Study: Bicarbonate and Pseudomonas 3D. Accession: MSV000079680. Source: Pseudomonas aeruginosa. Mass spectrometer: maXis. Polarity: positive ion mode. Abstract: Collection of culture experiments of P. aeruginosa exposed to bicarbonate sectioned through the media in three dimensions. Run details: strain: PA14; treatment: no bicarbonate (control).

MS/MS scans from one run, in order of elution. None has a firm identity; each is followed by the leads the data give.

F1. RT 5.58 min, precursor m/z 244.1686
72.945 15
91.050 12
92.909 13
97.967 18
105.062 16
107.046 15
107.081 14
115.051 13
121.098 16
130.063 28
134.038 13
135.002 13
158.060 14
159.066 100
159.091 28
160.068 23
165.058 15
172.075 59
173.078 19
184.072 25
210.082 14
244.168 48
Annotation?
Ion C16H22NO+, likely [M+H]+ of C16H21NO; structure open. Much of the strong signal is not assigned to this ion.

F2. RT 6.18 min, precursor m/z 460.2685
85.046 12
91.048 12
107.084 20
112.990 11
119.084 100 C9H11+
121.103 13
124.034 12
127.066 12
130.052 12 C8H6N2+•
135.077 22
136.090 10
137.016 12
142.947 12
164.071 12 C9H10NO2+
208.044 16
210.964 11
243.054 10
262.093 12 C14H13N3NaO+ (C11H22N2O lost)
265.176 12
267.118 20
281.142 16 C18H19NO2+•
415.208 13 C23H28N4NaO2+ (C2H7N lost)
Annotation?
[M+Na]+ of C25H35N5O2; best candidate, uncertain: N=C(N)c1ccc(OCCCC2CCN(CCCOc3ccc(C(=N)N)cc3)CC2)cc1. Estimated probability 0.63.
Candidates for C25H35N5O2 [M+Na]+, with the chance of each: N=C(N)c1ccc(OCCCC2CCN(CCCOc3ccc(C(=N)N)cc3)CC2)cc1, p=63% | none of these, p=37%

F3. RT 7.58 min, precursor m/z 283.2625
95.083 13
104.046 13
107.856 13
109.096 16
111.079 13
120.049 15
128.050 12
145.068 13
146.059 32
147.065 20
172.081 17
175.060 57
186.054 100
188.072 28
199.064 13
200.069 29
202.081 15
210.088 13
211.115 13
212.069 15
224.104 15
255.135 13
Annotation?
Ion formula probably C18H35O2+. Much of the strong signal is not assigned to this ion.

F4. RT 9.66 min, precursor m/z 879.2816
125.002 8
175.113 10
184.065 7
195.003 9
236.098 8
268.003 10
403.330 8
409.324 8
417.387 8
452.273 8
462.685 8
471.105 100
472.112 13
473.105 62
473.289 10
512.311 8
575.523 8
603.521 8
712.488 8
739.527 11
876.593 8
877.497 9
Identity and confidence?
Ion formula probably C46H48NaO16+. Estimated probability 0.54.
